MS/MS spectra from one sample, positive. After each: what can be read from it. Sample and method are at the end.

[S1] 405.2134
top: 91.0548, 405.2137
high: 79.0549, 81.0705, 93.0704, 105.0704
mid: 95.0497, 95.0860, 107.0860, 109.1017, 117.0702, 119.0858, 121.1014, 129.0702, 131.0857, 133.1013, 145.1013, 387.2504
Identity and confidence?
By mass alone: 145.1013 C11H13+, 133.1013 C10H13+, 131.0857 C10H11+, 129.0702 C10H9+, 121.1014 C9H13+, 119.0858 C9H11+, 117.0702 C9H9+, 109.1017 C8H13+, 107.0860 C8H11+, 105.0704 C8H9+, 95.0860 C7H11+, 95.0497 C6H7O+, 93.0704 C7H9+, 91.0548 C7H7+. Retention time: 10.1 min.

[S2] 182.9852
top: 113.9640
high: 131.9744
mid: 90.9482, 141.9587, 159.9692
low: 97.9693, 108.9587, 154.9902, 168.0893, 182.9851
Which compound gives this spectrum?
Reads as inorganic or metal-containing ion. (p = 0.80). Retention time: 10.3 min.

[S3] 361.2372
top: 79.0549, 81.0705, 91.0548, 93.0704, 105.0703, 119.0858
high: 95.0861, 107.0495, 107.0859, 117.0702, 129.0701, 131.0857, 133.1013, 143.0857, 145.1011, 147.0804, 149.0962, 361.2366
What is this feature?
Ion C22H33O4+, likely [M+H]+ of C22H32O4; structure open. (p = 0.74). Retention time: 10.0 min.
Peak formulas, by exact mass: 79.0549 = C6H7+ | 81.0705 = C6H9+ | 91.0548 = C7H7+ | 93.0704 = C7H9+ | 95.0861 = C7H11+ | 105.0703 = C8H9+ | 107.0495 = C7H7O+ | 107.0859 = C8H11+ | 117.0702 = C9H9+ | 119.0858 = C9H11+ | 129.0701 = C10H9+ | 131.0857 = C10H11+ | 133.1013 = C10H13+ | 143.0857 = C11H11+ | 145.1011 = C11H13+ | 147.0804 = C10H11O+ | 149.0962 = C10H13O+ | 361.2366 = C22H33O4+ (precursor)

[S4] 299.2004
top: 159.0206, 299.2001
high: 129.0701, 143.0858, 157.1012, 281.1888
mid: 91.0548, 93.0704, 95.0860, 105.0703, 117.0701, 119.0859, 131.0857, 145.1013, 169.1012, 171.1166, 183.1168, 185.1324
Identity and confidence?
The ion is C20H27O2+. (p = 1.00). Retention time: 9.4 min.
Peak formulas, by exact mass: 91.0548 = C7H7+ | 93.0704 = C7H9+ | 95.0860 = C7H11+ | 105.0703 = C8H9+ | 117.0701 = C9H9+ | 119.0859 = C9H11+ | 129.0701 = C10H9+ | 131.0857 = C10H11+ | 143.0858 = C11H11+ | 145.1013 = C11H13+ | 157.1012 = C12H13+ | 169.1012 = C13H13+ | 171.1166 = C13H15+ | 183.1168 = C14H15+ | 185.1324 = C14H17+ | 299.2001 = C20H27O2+ (precursor)

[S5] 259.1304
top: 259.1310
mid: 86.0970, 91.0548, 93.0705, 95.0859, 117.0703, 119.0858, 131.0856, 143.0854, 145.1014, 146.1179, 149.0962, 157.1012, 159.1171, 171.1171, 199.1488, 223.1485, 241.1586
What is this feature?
By mass alone: 159.1171 C12H15+, 149.0962 C10H13O+, 146.1179 C7H16NO2+, 145.1014 C11H13+, 131.0856 C10H11+, 119.0858 C9H11+, 117.0703 C9H9+, 95.0859 C7H11+, 93.0705 C7H9+, 91.0548 C7H7+. Retention time: 9.4 min.

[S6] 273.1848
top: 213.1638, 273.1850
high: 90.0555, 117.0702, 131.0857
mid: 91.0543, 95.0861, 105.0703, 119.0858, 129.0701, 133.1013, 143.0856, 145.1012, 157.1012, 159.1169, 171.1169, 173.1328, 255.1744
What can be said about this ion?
A weak lead: FA 18:5;O, C18H26O3, [M+H-H2O]+. (p = 0.51). Retention time: 10.2 min.
Peak formulas, by exact mass: 91.0543 = C7H7+ | 95.0861 = C7H11+ | 105.0703 = C8H9+ | 117.0702 = C9H9+ | 119.0858 = C9H11+ | 129.0701 = C10H9+ | 131.0857 = C10H11+ | 133.1013 = C10H13+ | 143.0856 = C11H11+ | 145.1012 = C11H13+ | 157.1012 = C12H13+ | 159.1169 = C12H15+ | 171.1169 = C13H15+ | 173.1328 = C13H17+ | 213.1638 = C16H21+ | 255.1744 = C18H23O+ | 273.1850 = C18H25O2+ (precursor)

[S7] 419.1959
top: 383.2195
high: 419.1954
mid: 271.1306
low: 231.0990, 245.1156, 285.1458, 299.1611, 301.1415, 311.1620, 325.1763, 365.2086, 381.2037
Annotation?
Ion C22H33ClNaO4+, likely [M+Na]+ of C22H33ClO4; structure open. (p = 0.80). Retention time: 10.0 min.
Peak formulas, by exact mass: 271.1306 = C15H20NaO3+ | 285.1458 = C16H22NaO3+ | 311.1620 = C18H24NaO3+ | 383.2195 = C22H32NaO4+ | 419.1954 = C22H33ClNaO4+ (precursor)

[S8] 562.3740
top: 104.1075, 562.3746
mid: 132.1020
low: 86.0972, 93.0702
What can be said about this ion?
Tentatively LDGCC 22:6, CCC=CCC=CCC=CCC=CCC=CCC=CCCC(=O)OCC(O)COC(OCC[N+](C)(C)C)C(=O)[O-] or a related isomer (C32H51NO7, [M+H]+). Class: Glycerolipids. (p = 0.67). Retention time: 10.2 min.
Possible structures for C32H51NO7 [M+H]+ (probability): LDGCC 22:6, CCC=CCC=CCC=CCC=CCC=CCC=CCCC(=O)OCC(O)COC(OCC[N+](C)(C)C)C(=O)[O-] (67%) | CCC=CCC=CCC=CCC=CCC=CCC=CCCC(=O)OC(CO)COC(OCC[N+](C)(C)C)C(=O)[O-] (in silico) (3%) | none of these (30%)
Peak formulas, by exact mass: 104.1075 = C5H14NO+ | 132.1020 = C6H14NO2+ | 562.3746 = C32H52NO7+ (precursor)

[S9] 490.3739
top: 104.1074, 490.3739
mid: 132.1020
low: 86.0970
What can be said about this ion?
Likely LDGCC 16:0, CCCCCCCCCCCCCCCC(=O)OCC(O)COC(OCC[N+](C)(C)C)C(=O)[O-] or a close isomer (C26H51NO7, [M+H]+). (p = 0.84). Retention time: 10.3 min.
Possible structures for C26H51NO7 [M+H]+ (probability): LDGCC 16:0, CCCCCCCCCCCCCCCC(=O)OCC(O)COC(OCC[N+](C)(C)C)C(=O)[O-] (84%) | none of these (16%)
Peak formulas, by exact mass: 104.1074 = C5H14NO+ | 132.1020 = C6H14NO2+ | 490.3739 = C26H52NO7+ (precursor)

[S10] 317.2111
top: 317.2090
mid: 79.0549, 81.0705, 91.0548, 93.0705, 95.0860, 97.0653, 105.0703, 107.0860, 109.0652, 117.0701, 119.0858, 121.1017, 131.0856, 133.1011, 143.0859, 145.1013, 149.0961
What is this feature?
By mass alone: 149.0961 C10H13O+, 145.1013 C11H13+, 143.0859 C11H11+, 133.1011 C10H13+, 131.0856 C10H11+, 121.1017 C9H13+, 119.0858 C9H11+, 117.0701 C9H9+, 109.0652 C7H9O+, 107.0860 C8H11+, 105.0703 C8H9+, 97.0653 C6H9O+, 95.0860 C7H11+, 93.0705 C7H9+, 91.0548 C7H7+. Retention time: 10.3 min.

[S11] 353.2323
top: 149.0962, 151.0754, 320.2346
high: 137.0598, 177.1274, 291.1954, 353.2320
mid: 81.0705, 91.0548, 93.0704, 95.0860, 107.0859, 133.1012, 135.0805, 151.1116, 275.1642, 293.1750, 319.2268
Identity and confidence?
Ion C20H33O5+, likely [M+H]+ of C20H32O5; structure open. (p = 0.94). Retention time: 9.6 min.
Peak formulas, by exact mass: 81.0705 = C6H9+ | 91.0548 = C7H7+ | 93.0704 = C7H9+ | 95.0860 = C7H11+ | 107.0859 = C8H11+ | 133.1012 = C10H13+ | 135.0805 = C9H11O+ | 137.0598 = C8H9O2+ | 149.0962 = C10H13O+ | 151.0754 = C9H11O2+ | 151.1116 = C10H15O+ | 177.1274 = C12H17O+ | 275.1642 = C17H23O3+ | 291.1954 = C18H27O3+ | 293.1750 = C17H25O4+ | 353.2320 = C20H33O5+ (precursor)

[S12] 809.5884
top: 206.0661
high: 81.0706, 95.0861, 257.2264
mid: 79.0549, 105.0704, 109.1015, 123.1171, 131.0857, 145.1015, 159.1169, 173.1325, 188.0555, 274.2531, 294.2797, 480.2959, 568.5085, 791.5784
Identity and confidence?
Losses from the precursor: H2O to 791.5784. By mass alone: 173.1325 C13H17+, 159.1169 C12H15+, 145.1015 C11H13+, 131.0857 C10H11+, 123.1171 C9H15+, 109.1015 C8H13+, 105.0704 C8H9+, 95.0861 C7H11+. Retention time: 10.2 min.

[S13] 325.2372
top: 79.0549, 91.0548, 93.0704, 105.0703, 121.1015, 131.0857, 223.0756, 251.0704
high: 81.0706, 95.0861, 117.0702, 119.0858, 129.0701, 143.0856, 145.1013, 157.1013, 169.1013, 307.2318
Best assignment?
Ion C19H33O4+, likely [M+H]+ of C19H32O4; structure open. (p = 0.84). Retention time: 10.2 min.
Peak formulas, by exact mass: 79.0549 = C6H7+ | 81.0706 = C6H9+ | 91.0548 = C7H7+ | 93.0704 = C7H9+ | 95.0861 = C7H11+ | 105.0703 = C8H9+ | 117.0702 = C9H9+ | 119.0858 = C9H11+ | 121.1015 = C9H13+ | 129.0701 = C10H9+ | 131.0857 = C10H11+ | 143.0856 = C11H11+ | 145.1013 = C11H13+ | 157.1013 = C12H13+ | 169.1013 = C13H13+

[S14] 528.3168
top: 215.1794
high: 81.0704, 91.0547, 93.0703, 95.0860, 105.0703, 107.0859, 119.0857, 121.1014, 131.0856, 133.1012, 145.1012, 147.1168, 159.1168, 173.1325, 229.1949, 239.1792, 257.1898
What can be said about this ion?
Ion formula probably C27H46NO9+. (p = 0.60). Retention time: 9.6 min.
Peak formulas, by exact mass: 81.0704 = C6H9+ | 91.0547 = C7H7+ | 93.0703 = C7H9+ | 95.0860 = C7H11+ | 105.0703 = C8H9+ | 107.0859 = C8H11+ | 119.0857 = C9H11+ | 121.1014 = C9H13+ | 131.0856 = C10H11+ | 133.1012 = C10H13+ | 145.1012 = C11H13+ | 147.1168 = C11H15+ | 159.1168 = C12H15+ | 173.1325 = C13H17+ | 215.1794 = C16H23+ | 229.1949 = C17H25+ | 239.1792 = C18H23+ | 257.1898 = C18H25O+

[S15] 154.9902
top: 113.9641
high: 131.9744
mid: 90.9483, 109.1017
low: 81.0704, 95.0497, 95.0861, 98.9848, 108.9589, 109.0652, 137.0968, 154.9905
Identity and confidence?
Probably not a sample metabolite as such: iron adduct ion, FeC4H7N2O+. (p = 0.92). Retention time: 10.2 min.

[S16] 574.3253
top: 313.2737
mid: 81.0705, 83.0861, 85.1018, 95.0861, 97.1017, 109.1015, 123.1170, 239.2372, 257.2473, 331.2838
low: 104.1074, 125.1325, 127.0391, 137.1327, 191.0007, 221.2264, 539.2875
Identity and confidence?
A weak lead: SQMG 16:0, C25H48O11S, [M+NH4]+. (p = 0.59). Retention time: 10.3 min.
Peak formulas, by exact mass: 81.0705 = C6H9+ | 83.0861 = C6H11+ | 85.1018 = C6H13+ | 95.0861 = C7H11+ | 97.1017 = C7H13+ | 109.1015 = C8H13+ | 123.1170 = C9H15+ | 239.2372 = C16H31O+ | 257.2473 = C16H33O2+ | 313.2737 = C19H37O3+ | 331.2838 = C19H39O4+

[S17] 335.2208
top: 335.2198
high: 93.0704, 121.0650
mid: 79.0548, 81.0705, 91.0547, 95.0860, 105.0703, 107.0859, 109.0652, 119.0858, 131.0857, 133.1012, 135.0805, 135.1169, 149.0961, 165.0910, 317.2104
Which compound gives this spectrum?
Losses from the precursor: H2O to 317.2104. By mass alone: 149.0961 C10H13O+, 135.1169 C10H15+, 135.0805 C9H11O+, 133.1012 C10H13+, 131.0857 C10H11+, 121.0650 C8H9O+, 119.0858 C9H11+, 109.0652 C7H9O+, 107.0859 C8H11+, 105.0703 C8H9+, 95.0860 C7H11+, 93.0704 C7H9+, 91.0547 C7H7+. Retention time: 9.7 min.

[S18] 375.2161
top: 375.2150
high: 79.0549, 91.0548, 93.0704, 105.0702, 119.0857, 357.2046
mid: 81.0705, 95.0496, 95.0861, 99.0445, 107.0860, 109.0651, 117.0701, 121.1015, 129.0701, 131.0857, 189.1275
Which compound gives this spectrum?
The ion is C22H31O5+. (p = 1.00). Retention time: 9.4 min.
Peak formulas, by exact mass: 79.0549 = C6H7+ | 81.0705 = C6H9+ | 91.0548 = C7H7+ | 93.0704 = C7H9+ | 95.0496 = C6H7O+ | 95.0861 = C7H11+ | 99.0445 = C5H7O2+ | 105.0702 = C8H9+ | 107.0860 = C8H11+ | 109.0651 = C7H9O+ | 117.0701 = C9H9+ | 119.0857 = C9H11+ | 121.1015 = C9H13+ | 129.0701 = C10H9+ | 131.0857 = C10H11+ | 189.1275 = C13H17O+ | 375.2150 = C22H31O5+ (precursor)

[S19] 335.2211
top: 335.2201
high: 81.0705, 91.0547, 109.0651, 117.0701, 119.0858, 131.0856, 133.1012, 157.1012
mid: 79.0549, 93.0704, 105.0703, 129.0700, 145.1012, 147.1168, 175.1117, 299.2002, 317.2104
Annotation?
Losses from the precursor: H2O to 317.2104, 2 H2O to 299.2002. By mass alone: 157.1012 C12H13+, 147.1168 C11H15+, 145.1012 C11H13+, 133.1012 C10H13+, 131.0856 C10H11+, 129.0700 C10H9+, 119.0858 C9H11+, 117.0701 C9H9+, 109.0651 C7H9O+, 105.0703 C8H9+, 93.0704 C7H9+, 91.0547 C7H7+. Retention time: 9.6 min.

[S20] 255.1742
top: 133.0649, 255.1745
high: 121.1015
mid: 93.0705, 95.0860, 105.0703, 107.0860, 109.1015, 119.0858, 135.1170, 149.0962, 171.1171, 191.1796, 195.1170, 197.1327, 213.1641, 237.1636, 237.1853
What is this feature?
Ion formula probably C18H23O+. (p = 0.89). Retention time: 9.3 min.
Peak formulas, by exact mass: 93.0705 = C7H9+ | 95.0860 = C7H11+ | 105.0703 = C8H9+ | 107.0860 = C8H11+ | 109.1015 = C8H13+ | 119.0858 = C9H11+ | 121.1015 = C9H13+ | 133.0649 = C9H9O+ | 135.1170 = C10H15+ | 149.0962 = C10H13O+ | 171.1171 = C13H15+ | 195.1170 = C15H15+ | 197.1327 = C15H17+ | 213.1641 = C16H21+ | 237.1636 = C18H21+ | 255.1745 = C18H23O+ (precursor)

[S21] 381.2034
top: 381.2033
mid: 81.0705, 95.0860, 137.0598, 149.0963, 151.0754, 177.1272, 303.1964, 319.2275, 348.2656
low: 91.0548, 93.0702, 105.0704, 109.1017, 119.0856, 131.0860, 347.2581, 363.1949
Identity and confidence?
Ion formula probably C22H30NaO4+. (p = 0.69). Retention time: 10.0 min.
Possible structures for C22H30O4 [M+Na]+ (probability): Canrenoic acid, CC12CCC(=O)C=C1C=CC1C2CCC2(C)C1CCC2(O)CCC(=O)O (23%) | none of these (77%)
Peak formulas, by exact mass: 81.0705 = C6H9+ | 91.0548 = C7H7+ | 93.0702 = C7H9+ | 95.0860 = C7H11+ | 105.0704 = C8H9+ | 109.1017 = C8H13+ | 119.0856 = C9H11+ | 131.0860 = C10H11+ | 137.0598 = C8H9O2+ | 149.0963 = C10H13O+ | 151.0754 = C9H11O2+ | 177.1272 = C12H17O+ | 303.1964 = C19H27O3+ | 381.2033 = C22H30NaO4+ (precursor)

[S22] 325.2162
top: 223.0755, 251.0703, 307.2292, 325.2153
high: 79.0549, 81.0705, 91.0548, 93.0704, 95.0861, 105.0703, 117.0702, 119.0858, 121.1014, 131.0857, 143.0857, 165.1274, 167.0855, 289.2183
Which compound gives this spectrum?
The ion is C22H29O2+. (p = 0.99). Retention time: 10.2 min.
Peak formulas, by exact mass: 79.0549 = C6H7+ | 81.0705 = C6H9+ | 91.0548 = C7H7+ | 93.0704 = C7H9+ | 95.0861 = C7H11+ | 105.0703 = C8H9+ | 117.0702 = C9H9+ | 119.0858 = C9H11+ | 121.1014 = C9H13+ | 131.0857 = C10H11+ | 143.0857 = C11H11+ | 165.1274 = C11H17O+ | 167.0855 = C13H11+ | 325.2153 = C22H29O2+ (precursor)

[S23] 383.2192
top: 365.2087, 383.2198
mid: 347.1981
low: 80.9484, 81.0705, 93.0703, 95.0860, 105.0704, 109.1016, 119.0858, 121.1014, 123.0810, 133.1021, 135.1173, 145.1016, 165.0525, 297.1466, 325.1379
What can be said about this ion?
Tentatively Iloprost, CC#CCC(C)C(O)C=CC1C(O)CC2CC(=CCCCC(=O)O)CC21 (C22H32O4, [M+Na]+). (p = 0.66). Retention time: 9.2 min.
Possible structures for C22H32O4 [M+Na]+ (probability): Iloprost, CC#CCC(C)C(O)C=CC1C(O)CC2CC(=CCCCC(=O)O)CC21 (66%) | O=C(O)CCCC=C1CC2CC(O)C(C#CC(O)C3CCCCC3)C2C1 (11%) | CC#CCC(C)CC=C(O)C1C(O)CC2C=C(CCCCC(=O)O)CC21 (4%) | O=C(O)CCCC=C1CC2C1CCC(O)C2C#CCC1(O)CCCCC1 (4%) | none of these (15%)
Peak formulas, by exact mass: 365.2087 = C22H30NaO3+ | 383.2198 = C22H32NaO4+ (precursor)

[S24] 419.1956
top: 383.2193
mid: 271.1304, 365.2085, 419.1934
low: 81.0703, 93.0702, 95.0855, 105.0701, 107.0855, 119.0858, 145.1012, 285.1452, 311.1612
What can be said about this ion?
Ion C22H33ClNaO4+, likely [M+Na]+ of C22H33ClO4; structure open. (p = 0.81). Retention time: 9.8 min.
Peak formulas, by exact mass: 271.1304 = C15H20NaO3+ | 383.2193 = C22H32NaO4+ | 419.1934 = C22H33ClNaO4+ (precursor)

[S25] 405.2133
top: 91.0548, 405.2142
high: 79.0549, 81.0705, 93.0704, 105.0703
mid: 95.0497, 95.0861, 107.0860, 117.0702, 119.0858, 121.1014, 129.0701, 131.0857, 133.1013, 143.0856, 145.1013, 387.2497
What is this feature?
By mass alone: 145.1013 C11H13+, 143.0856 C11H11+, 133.1013 C10H13+, 131.0857 C10H11+, 129.0701 C10H9+, 121.1014 C9H13+, 119.0858 C9H11+, 117.0702 C9H9+, 107.0860 C8H11+, 105.0703 C8H9+, 95.0861 C7H11+, 95.0497 C6H7O+, 93.0704 C7H9+, 91.0548 C7H7+. Retention time: 10.2 min.

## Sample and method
Study organism: Lingulodinium
Acquired on: Q Exactive
Study design: Environmental metabolomics of seawater dissolved organic matter and sea spray aerosol collected during a spring dinoflagellate red tide at a coastal pier. Samples were taken on successive days to follow changes over the bloom.
Method: positive mode
Setting: coastal pier, red tide bloom
Material: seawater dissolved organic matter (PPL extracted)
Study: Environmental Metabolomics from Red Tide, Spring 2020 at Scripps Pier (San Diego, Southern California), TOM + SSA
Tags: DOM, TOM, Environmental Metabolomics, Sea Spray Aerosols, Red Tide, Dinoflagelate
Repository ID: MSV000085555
